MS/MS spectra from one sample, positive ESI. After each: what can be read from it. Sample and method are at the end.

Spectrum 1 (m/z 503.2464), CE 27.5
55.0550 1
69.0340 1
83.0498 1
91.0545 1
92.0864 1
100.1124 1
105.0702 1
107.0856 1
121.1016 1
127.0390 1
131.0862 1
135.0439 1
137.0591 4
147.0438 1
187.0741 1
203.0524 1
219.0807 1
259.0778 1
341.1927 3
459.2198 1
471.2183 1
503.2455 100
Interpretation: Precursor loses C6H10O5 to 341.1927. Fragments with one fitting formula: 131.0862 C10H11+, 127.0390 C6H7O3+, 121.1016 C9H13+, 107.0856 C8H11+, 105.0702 C8H9+, 100.1124 C6H14N+, 91.0545 C7H7+, 83.0498 C5H7O+, 69.0340 C4H5O+. Often a marker: 91.0545 (benzyl or tropylium); isomers are possible.

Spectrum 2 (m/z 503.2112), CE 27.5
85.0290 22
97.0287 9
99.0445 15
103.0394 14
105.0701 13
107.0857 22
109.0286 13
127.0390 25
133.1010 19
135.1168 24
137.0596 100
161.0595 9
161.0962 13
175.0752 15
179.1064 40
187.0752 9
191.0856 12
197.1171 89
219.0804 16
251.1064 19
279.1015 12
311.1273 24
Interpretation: Best ion formula, uncertain: C23H35O12+.
Peaks: m/z 85.0290 C4H5O2+ | m/z 97.0287 C5H5O2+ | m/z 99.0445 C5H7O2+ | m/z 103.0394 C4H7O3+ | m/z 105.0701 C8H9+ | m/z 107.0857 C8H11+ | m/z 109.0286 C6H5O2+ | m/z 127.0390 C6H7O3+ | m/z 133.1010 C10H13+ | m/z 135.1168 C10H15+ | m/z 137.0596 C8H9O2+ | m/z 161.0595 C10H9O2+ | m/z 161.0962 C11H13O+ | m/z 175.0752 C11H11O2+ | m/z 179.1064 C11H15O2+ | m/z 187.0752 C12H11O2+ | m/z 191.0856 C15H11+ | m/z 197.1171 C11H17O3+ | m/z 219.0804 C16H11O+ | m/z 251.1064 C17H15O2+

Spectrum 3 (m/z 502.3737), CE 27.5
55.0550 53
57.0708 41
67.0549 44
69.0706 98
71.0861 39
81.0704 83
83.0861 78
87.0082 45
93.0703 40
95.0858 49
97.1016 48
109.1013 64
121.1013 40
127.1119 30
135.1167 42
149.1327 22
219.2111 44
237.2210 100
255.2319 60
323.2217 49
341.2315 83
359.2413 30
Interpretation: Best ion formula, uncertain: C27H52NO7+.
Peaks: m/z 55.0550 C4H7+ | m/z 57.0708 C4H9+ | m/z 67.0549 C5H7+ | m/z 69.0706 C5H9+ | m/z 71.0861 C5H11+ | m/z 81.0704 C6H9+ | m/z 83.0861 C6H11+ | m/z 87.0082 C3H3O3+ | m/z 93.0703 C7H9+ | m/z 95.0858 C7H11+ | m/z 97.1016 C7H13+ | m/z 109.1013 C8H13+ | m/z 121.1013 C9H13+ | m/z 127.1119 C8H15O+ | m/z 135.1167 C10H15+ | m/z 149.1327 C11H17+ | m/z 219.2111 C16H27+ | m/z 237.2210 C16H29O+ | m/z 255.2319 C16H31O2+ | m/z 341.2315 C19H33O5+ (loss of C8H19NO2)

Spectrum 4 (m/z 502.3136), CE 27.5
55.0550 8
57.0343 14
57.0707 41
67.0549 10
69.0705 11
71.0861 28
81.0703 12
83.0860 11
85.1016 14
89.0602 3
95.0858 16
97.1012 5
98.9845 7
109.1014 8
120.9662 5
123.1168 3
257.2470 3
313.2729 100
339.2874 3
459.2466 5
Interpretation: Likely the lipid LPG 16:0 (C22H45O9P, [M+NH4]+).
Peaks: m/z 55.0550 C4H7+ | m/z 57.0343 C3H5O+ | m/z 57.0707 C4H9+ | m/z 67.0549 C5H7+ | m/z 69.0705 C5H9+ | m/z 71.0861 C5H11+ | m/z 81.0703 C6H9+ | m/z 83.0860 C6H11+ | m/z 85.1016 C6H13+ | m/z 95.0858 C7H11+ | m/z 97.1012 C7H13+ | m/z 98.9845 H4O4P+ | m/z 109.1014 C8H13+ | m/z 313.2729 C19H37O3+ (loss of C3H12NO6P)

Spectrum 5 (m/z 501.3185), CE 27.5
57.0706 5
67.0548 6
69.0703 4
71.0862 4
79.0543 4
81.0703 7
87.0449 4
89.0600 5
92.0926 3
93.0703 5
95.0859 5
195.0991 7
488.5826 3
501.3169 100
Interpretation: Best ion formula, uncertain: C28H46NaO6+.
Peaks: m/z 57.0706 C4H9+ | m/z 67.0548 C5H7+ | m/z 69.0703 C5H9+ | m/z 71.0862 C5H11+ | m/z 79.0543 C6H7+ | m/z 81.0703 C6H9+ | m/z 87.0449 C4H7O2+ | m/z 93.0703 C7H9+ | m/z 95.0859 C7H11+ | m/z 195.0991 C9H16NaO3+ | m/z 501.3169 precursor

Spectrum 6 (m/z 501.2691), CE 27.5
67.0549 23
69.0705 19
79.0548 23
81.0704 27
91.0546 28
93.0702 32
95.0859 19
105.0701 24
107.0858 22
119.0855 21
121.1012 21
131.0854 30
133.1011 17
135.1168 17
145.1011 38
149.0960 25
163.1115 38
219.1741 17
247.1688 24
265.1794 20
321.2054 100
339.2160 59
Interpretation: C25H41O10+; most likely C25H40O10 as [M+H]+. No structure assigned. Likely class: Fatty Acyls.
Peaks: m/z 67.0549 C5H7+ | m/z 69.0705 C5H9+ | m/z 79.0548 C6H7+ | m/z 81.0704 C6H9+ | m/z 91.0546 C7H7+ | m/z 93.0702 C7H9+ | m/z 95.0859 C7H11+ | m/z 105.0701 C8H9+ | m/z 107.0858 C8H11+ | m/z 119.0855 C9H11+ | m/z 121.1012 C9H13+ | m/z 131.0854 C10H11+ | m/z 133.1011 C10H13+ | m/z 135.1168 C10H15+ | m/z 145.1011 C11H13+ | m/z 149.0960 C10H13O+ | m/z 163.1115 C11H15O+ | m/z 219.1741 C15H23O+ | m/z 247.1688 C16H23O2+ | m/z 265.1794 C16H25O3+ | m/z 321.2054 C19H29O4+ (loss of C6H12O6) | m/z 339.2160 C19H31O5+ (loss of C6H10O5)

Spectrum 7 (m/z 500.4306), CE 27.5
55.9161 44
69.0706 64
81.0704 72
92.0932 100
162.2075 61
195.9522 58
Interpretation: Best ion formula, uncertain: C29H58NO5+.

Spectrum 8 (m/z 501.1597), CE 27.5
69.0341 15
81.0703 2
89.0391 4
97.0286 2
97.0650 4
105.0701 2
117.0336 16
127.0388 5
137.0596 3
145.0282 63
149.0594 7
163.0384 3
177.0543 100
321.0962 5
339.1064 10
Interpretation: C22H29O13+; most likely C22H30O14 as [M+H-H2O]+. No structure assigned. Likely class: Cinnamic acids and derivatives.
Ranked candidates for C22H30O14 [M+H-H2O]+: Sibiricose A5, COc1cc(C=CC(=O)OC2C(O)C(CO)OC2(CO)OC2OC(CO)C(O)C(O)C2O)ccc1O (8%) | Arillatose B, COc1cc(C=CC(=O)OCC2OC(OC3(CO)OC(CO)C(O)C3O)C(O)C(O)C2O)ccc1O (6%) | none of these (86%)
Peaks: m/z 69.0341 C4H5O+ | m/z 89.0391 C7H5+ | m/z 117.0336 C8H5O+ | m/z 127.0388 C6H7O3+ | m/z 145.0282 C9H5O2+ | m/z 149.0594 C9H9O2+ | m/z 177.0543 C10H9O3+ | m/z 321.0962 C16H17O7+ (loss of C6H12O6) | m/z 339.1064 C16H19O8+ (loss of C6H10O5)

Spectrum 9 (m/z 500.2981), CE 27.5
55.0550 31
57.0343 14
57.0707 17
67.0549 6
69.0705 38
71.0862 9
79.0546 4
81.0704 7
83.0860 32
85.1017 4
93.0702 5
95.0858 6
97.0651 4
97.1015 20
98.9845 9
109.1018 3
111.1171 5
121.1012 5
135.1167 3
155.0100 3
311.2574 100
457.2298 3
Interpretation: Likely the lipid LPG 16:1 (C22H43O9P, [M+NH4]+).
Peaks: m/z 55.0550 C4H7+ | m/z 57.0343 C3H5O+ | m/z 57.0707 C4H9+ | m/z 67.0549 C5H7+ | m/z 69.0705 C5H9+ | m/z 71.0862 C5H11+ | m/z 81.0704 C6H9+ | m/z 83.0860 C6H11+ | m/z 85.1017 C6H13+ | m/z 93.0702 C7H9+ | m/z 95.0858 C7H11+ | m/z 97.1015 C7H13+ | m/z 98.9845 H4O4P+ | m/z 111.1171 C8H15+ | m/z 121.1012 C9H13+ | m/z 311.2574 C19H35O3+ (loss of C3H12NO6P)

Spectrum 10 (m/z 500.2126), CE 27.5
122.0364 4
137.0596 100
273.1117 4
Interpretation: Tentatively COc1cc(C(CO)C(O)c2ccc(OC3OC(CO)C(O)C(O)C3O)c(OC)c2)ccc1O or a related isomer (C23H30O11, [M+NH4]+).
Ranked candidates for C23H30O11 [M+NH4]+: Hovetrichoside A, COc1cc(C(CO)C(OC2OC(CO)C(O)C(O)C2O)c2ccc(O)c(OC)c2)ccc1O (12%) | COc1cc(C(CO)C(O)c2ccc(OC3OC(CO)C(O)C(O)C3O)c(OC)c2)ccc1O (11%) | none of these (77%)
Peaks: m/z 137.0596 C8H9O2+

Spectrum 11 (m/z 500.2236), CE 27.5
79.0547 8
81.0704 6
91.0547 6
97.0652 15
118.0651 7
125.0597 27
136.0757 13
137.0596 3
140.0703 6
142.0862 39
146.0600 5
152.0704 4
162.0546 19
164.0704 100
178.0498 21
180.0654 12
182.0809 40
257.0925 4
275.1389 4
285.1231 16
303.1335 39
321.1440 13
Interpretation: Best ion formula, uncertain: C22H34N3O10+.
Peaks: m/z 79.0547 C6H7+ | m/z 81.0704 C6H9+ | m/z 91.0547 C7H7+ | m/z 97.0652 C6H9O+ | m/z 118.0651 C8H8N+ | m/z 125.0597 C7H9O2+ | m/z 136.0757 C8H10NO+ | m/z 140.0703 C7H10NO2+ | m/z 142.0862 C7H12NO2+ | m/z 146.0600 C9H8NO+ | m/z 162.0546 C9H8NO2+ | m/z 164.0704 C9H10NO2+ | m/z 178.0498 C9H8NO3+ | m/z 180.0654 C9H10NO3+ | m/z 182.0809 C9H12NO3+ | m/z 257.0925 C14H13N2O3+ | m/z 275.1389 C15H19N2O3+ | m/z 303.1335 C16H19N2O4+ (loss of C6H15NO6) | m/z 321.1440 C16H21N2O5+ (loss of C6H13NO5)

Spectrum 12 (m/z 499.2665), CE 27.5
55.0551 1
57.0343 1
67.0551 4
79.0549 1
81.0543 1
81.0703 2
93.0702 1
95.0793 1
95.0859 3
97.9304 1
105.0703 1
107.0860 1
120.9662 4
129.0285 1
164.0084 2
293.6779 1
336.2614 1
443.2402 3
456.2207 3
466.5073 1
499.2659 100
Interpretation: Best ion formula, uncertain: C27H40NaO7+.
Peaks: m/z 55.0551 C4H7+ | m/z 57.0343 C3H5O+ | m/z 67.0551 C5H7+ | m/z 79.0549 C6H7+ | m/z 81.0703 C6H9+ | m/z 93.0702 C7H9+ | m/z 95.0859 C7H11+ | m/z 105.0703 C8H9+ | m/z 107.0860 C8H11+ | m/z 164.0084 C6H5NaO4+• | m/z 443.2402 C24H36NaO6+ (loss of C3H4O) | m/z 499.2659 precursor

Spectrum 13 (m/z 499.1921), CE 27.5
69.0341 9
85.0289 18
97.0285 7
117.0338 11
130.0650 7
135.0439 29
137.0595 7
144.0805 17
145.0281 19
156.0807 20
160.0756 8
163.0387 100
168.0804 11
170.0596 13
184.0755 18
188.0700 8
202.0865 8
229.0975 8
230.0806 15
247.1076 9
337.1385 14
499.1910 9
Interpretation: Candidate ion formulas, none certain: C22H31N2O11+ (100% of fragment height). If C22H31N2O11+: fragment formulas: 337.1385 C16H21N2O6+, 247.1076 C13H15N2O3+, 230.0806 C13H12NO3+, 229.0975 C13H13N2O2+, 202.0865 C12H12NO2+, 188.0700 C11H10NO2+, 184.0755 C12H10NO+, 170.0596 C11H8NO+, 168.0804 C12H10N+, 163.0387 C9H7O3+, 160.0756 C10H10NO+, 156.0807 C11H10N+, 145.0281 C9H5O2+, 144.0805 C10H10N+, 137.0595 C8H9O2+, 135.0439 C8H7O2+, 130.0650 C9H8N+, 117.0338 C8H5O+, 97.0285 C5H5O2+, 85.0289 C4H5O2+, 69.0341 C4H5O+. Precursor loses C6H10O5 to 337.1385.

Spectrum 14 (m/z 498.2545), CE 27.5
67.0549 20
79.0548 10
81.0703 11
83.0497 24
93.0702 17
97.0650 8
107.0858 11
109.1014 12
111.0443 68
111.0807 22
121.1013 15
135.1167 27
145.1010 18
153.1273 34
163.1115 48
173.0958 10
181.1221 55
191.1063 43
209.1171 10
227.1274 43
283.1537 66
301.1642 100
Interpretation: Candidate ion formulas, none certain: C21H40NO12+ (92% of fragment height). If right, neutral C21H36O12, [M+NH4]+. If C21H40NO12+: peaks explained: 301.1642 C15H25O6+, 227.1274 C12H19O4+, 209.1171 C12H17O3+, 191.1063 C12H15O2+, 181.1221 C11H17O2+, 173.0958 C12H13O+, 163.1115 C11H15O+, 153.1273 C10H17O+, 145.1010 C11H13+, 135.1167 C10H15+, 121.1013 C9H13+, 111.0807 C7H11O+, 111.0443 C6H7O2+, 109.1014 C8H13+, 107.0858 C8H11+, 97.0650 C6H9O+, 93.0702 C7H9+, 83.0497 C5H7O+, 81.0703 C6H9+, 79.0548 C6H7+, 67.0549 C5H7+.

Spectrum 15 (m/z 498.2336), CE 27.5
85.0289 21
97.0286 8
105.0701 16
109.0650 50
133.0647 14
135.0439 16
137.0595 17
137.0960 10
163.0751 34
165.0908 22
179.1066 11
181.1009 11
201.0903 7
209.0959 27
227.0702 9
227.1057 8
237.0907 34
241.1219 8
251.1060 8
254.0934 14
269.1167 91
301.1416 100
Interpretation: C24H36NO10+; most likely C24H32O10 as [M+NH4]+. No structure assigned.
Peaks: m/z 85.0289 C4H5O2+ | m/z 97.0286 C5H5O2+ | m/z 105.0701 C8H9+ | m/z 109.0650 C7H9O+ | m/z 133.0647 C9H9O+ | m/z 135.0439 C8H7O2+ | m/z 137.0595 C8H9O2+ | m/z 137.0960 C9H13O+ | m/z 163.0751 C10H11O2+ | m/z 165.0908 C10H13O2+ | m/z 179.1066 C11H15O2+ | m/z 181.1009 C14H13+ | m/z 201.0903 C13H13O2+ | m/z 209.0959 C15H13O+ | m/z 227.0702 C14H11O3+ | m/z 237.0907 C16H13O2+ | m/z 241.1219 C16H17O2+ | m/z 251.1060 C17H15O2+ | m/z 254.0934 C16H14O3+• | m/z 269.1167 C17H17O3+

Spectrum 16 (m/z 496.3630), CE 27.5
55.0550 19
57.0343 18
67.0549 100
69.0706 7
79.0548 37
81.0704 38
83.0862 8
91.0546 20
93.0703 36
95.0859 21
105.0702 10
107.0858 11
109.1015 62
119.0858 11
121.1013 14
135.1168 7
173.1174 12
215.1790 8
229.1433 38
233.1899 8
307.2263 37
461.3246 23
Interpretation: Best ion formula, uncertain: C28H50NO6+.
Peaks: m/z 55.0550 C4H7+ | m/z 57.0343 C3H5O+ | m/z 67.0549 C5H7+ | m/z 69.0706 C5H9+ | m/z 79.0548 C6H7+ | m/z 81.0704 C6H9+ | m/z 83.0862 C6H11+ | m/z 91.0546 C7H7+ | m/z 93.0703 C7H9+ | m/z 95.0859 C7H11+ | m/z 105.0702 C8H9+ | m/z 107.0858 C8H11+ | m/z 109.1015 C8H13+ | m/z 119.0858 C9H11+ | m/z 121.1013 C9H13+ | m/z 135.1168 C10H15+ | m/z 173.1174 C9H17O3+ | m/z 215.1790 C16H23+ | m/z 229.1433 C12H21O4+ | m/z 233.1899 C16H25O+ | m/z 307.2263 C19H31O3+ (loss of C9H19NO3) | m/z 461.3246 C28H45O5+ (loss of H2O + NH3)

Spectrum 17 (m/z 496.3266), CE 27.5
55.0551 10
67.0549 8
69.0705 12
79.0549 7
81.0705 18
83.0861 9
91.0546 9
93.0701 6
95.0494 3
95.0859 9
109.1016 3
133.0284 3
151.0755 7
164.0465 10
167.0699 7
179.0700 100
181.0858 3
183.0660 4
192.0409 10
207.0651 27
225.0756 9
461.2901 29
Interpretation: C27H46NO7+; most likely C27H42O7 as [M+NH4]+. No structure assigned.
Peaks: m/z 55.0551 C4H7+ | m/z 67.0549 C5H7+ | m/z 69.0705 C5H9+ | m/z 79.0549 C6H7+ | m/z 81.0705 C6H9+ | m/z 83.0861 C6H11+ | m/z 91.0546 C7H7+ | m/z 93.0701 C7H9+ | m/z 95.0859 C7H11+ | m/z 151.0755 C9H11O2+ | m/z 164.0465 C9H8O3+• | m/z 167.0699 C9H11O3+ | m/z 179.0700 C10H11O3+ | m/z 183.0660 C9H11O4+ | m/z 192.0409 C10H8O4+• | m/z 207.0651 C11H11O4+ | m/z 225.0756 C11H13O5+ | m/z 461.2901 C27H41O6+ (loss of H2O + NH3)

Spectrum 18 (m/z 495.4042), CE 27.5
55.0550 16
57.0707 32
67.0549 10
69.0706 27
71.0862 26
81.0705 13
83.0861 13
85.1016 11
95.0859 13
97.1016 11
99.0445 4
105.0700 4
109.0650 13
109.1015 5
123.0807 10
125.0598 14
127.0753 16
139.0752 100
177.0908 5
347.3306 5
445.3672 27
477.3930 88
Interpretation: C30H55O5+; most likely C30H54O5 as [M+H]+. No structure assigned.
Peaks: m/z 55.0550 C4H7+ | m/z 57.0707 C4H9+ | m/z 67.0549 C5H7+ | m/z 69.0706 C5H9+ | m/z 71.0862 C5H11+ | m/z 81.0705 C6H9+ | m/z 83.0861 C6H11+ | m/z 85.1016 C6H13+ | m/z 95.0859 C7H11+ | m/z 97.1016 C7H13+ | m/z 99.0445 C5H7O2+ | m/z 105.0700 C8H9+ | m/z 109.0650 C7H9O+ | m/z 109.1015 C8H13+ | m/z 123.0807 C8H11O+ | m/z 125.0598 C7H9O2+ | m/z 127.0753 C7H11O2+ | m/z 139.0752 C8H11O2+ | m/z 177.0908 C11H13O2+ | m/z 347.3306 C24H43O+ (loss of C6H12O4) | m/z 445.3672 C29H49O3+ (loss of CH6O2) | m/z 477.3930 C30H53O4+ (loss of H2O)

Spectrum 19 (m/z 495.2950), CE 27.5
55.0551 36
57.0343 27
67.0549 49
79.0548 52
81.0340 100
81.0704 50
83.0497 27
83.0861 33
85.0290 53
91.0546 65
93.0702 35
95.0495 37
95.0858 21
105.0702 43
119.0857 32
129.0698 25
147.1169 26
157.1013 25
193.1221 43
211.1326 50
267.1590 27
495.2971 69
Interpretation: Best ion formula, uncertain: C27H43O8+.
Peaks: m/z 55.0551 C4H7+ | m/z 57.0343 C3H5O+ | m/z 67.0549 C5H7+ | m/z 79.0548 C6H7+ | m/z 81.0340 C5H5O+ | m/z 81.0704 C6H9+ | m/z 83.0497 C5H7O+ | m/z 83.0861 C6H11+ | m/z 85.0290 C4H5O2+ | m/z 91.0546 C7H7+ | m/z 93.0702 C7H9+ | m/z 95.0495 C6H7O+ | m/z 95.0858 C7H11+ | m/z 105.0702 C8H9+ | m/z 119.0857 C9H11+ | m/z 129.0698 C10H9+ | m/z 147.1169 C11H15+ | m/z 157.1013 C12H13+ | m/z 193.1221 C12H17O2+ | m/z 211.1326 C12H19O3+ | m/z 267.1590 C15H23O4+ | m/z 495.2971 precursor

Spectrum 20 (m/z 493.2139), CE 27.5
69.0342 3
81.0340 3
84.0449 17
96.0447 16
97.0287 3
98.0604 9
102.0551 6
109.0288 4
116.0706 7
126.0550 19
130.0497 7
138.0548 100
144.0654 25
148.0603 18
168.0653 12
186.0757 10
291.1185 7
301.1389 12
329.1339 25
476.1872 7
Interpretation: Tentatively (NAM)-Aq, CC(=O)NC1C(O)OC(CO)C(O)C1OC(C)C(=O)NC(C)C(=O)NC(CCC(=O)O)C(N)=O or a related isomer (C19H32N4O11, [M+H]+).
Ranked candidates for C19H32N4O11 [M+H]+: (NAM)-Aq, CC(=O)NC1C(O)OC(CO)C(O)C1OC(C)C(=O)NC(C)C(=O)NC(CCC(=O)O)C(N)=O (29%) | N-Acetylmuramyl-L-alanyl-L-isoglutamine, CC(=O)N(C(C)C(=O)NC(CCC(=O)O)C(N)=O)C1OC(CO)C(O)C(OC(C)C(=O)O)C1N (16%) | CC(=O)NC(C=O)C(OC(C)C(=O)NC(C)C(=O)NC(CCC(=O)O)C(N)=O)C(O)C(O)CO (6%) | CNC(=O)C(OC(C(C=O)NC(C)=O)C(O)C(O)CO)C(C)C(=O)NC(CCC(=O)O)C(N)=O (3%) | none of these (46%)
Peaks: m/z 84.0449 C4H6NO+ | m/z 96.0447 C5H6NO+ | m/z 98.0604 C5H8NO+ | m/z 102.0551 C4H8NO2+ | m/z 109.0288 C6H5O2+ | m/z 116.0706 C5H10NO2+ | m/z 126.0550 C6H8NO2+ | m/z 130.0497 C5H8NO3+ | m/z 138.0548 C7H8NO2+ | m/z 144.0654 C6H10NO3+ | m/z 148.0603 C5H10NO4+ | m/z 168.0653 C8H10NO3+ | m/z 186.0757 C8H12NO4+ | m/z 291.1185 C11H19N2O7+ | m/z 301.1389 C13H21N2O6+ (loss of C6H12N2O5) | m/z 329.1339 C14H21N2O7+ (loss of C5H12N2O4) | m/z 476.1872 C19H30N3O11+ (loss of NH3)

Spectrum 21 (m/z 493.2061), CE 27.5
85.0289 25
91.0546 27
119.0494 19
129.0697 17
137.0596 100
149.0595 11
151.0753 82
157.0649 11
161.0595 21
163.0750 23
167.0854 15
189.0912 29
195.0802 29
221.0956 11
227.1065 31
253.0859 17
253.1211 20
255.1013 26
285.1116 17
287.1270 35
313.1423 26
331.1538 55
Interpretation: C25H33O10+; most likely C25H32O10 as [M+H]+. No structure assigned.
Peaks: m/z 85.0289 C4H5O2+ | m/z 91.0546 C7H7+ | m/z 119.0494 C8H7O+ | m/z 129.0697 C10H9+ | m/z 137.0596 C8H9O2+ | m/z 149.0595 C9H9O2+ | m/z 151.0753 C9H11O2+ | m/z 157.0649 C11H9O+ | m/z 161.0595 C10H9O2+ | m/z 163.0750 C10H11O2+ | m/z 167.0854 C13H11+ | m/z 189.0912 C12H13O2+ | m/z 195.0802 C14H11O+ | m/z 221.0956 C16H13O+ | m/z 227.1065 C15H15O2+ | m/z 253.0859 C16H13O3+ | m/z 255.1013 C16H15O3+ | m/z 285.1116 C17H17O4+ | m/z 287.1270 C17H19O4+ | m/z 331.1538 C19H23O5+ (loss of C6H10O5)

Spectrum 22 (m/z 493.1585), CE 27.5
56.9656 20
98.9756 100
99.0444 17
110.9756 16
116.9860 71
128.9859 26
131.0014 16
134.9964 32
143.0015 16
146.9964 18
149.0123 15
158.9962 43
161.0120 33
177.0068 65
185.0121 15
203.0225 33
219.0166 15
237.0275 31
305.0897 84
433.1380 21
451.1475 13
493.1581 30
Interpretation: Precursor loses C2H2O to 451.1475, C2H4O2 to 433.1380. Fragments with one fitting formula: 99.0444 C5H7O2+.

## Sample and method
Study organism: Cycas revoluta
Acquired on: Q Exactive
Data set: Reference metabolome of Cycas revoluta, several tissues, redundant spectra removed
